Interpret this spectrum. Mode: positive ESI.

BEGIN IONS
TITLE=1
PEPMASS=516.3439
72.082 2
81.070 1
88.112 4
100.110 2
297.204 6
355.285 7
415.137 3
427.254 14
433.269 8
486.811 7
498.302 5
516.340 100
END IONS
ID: Small ions: 88.112 C5H14N+, 72.082 C4H10N+. Elutes at 175 s.

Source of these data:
Organism: Mus musculus
Health: diabetic
Material: sciatic nerve
Genotype: db/db
Enos background: +/+
Project: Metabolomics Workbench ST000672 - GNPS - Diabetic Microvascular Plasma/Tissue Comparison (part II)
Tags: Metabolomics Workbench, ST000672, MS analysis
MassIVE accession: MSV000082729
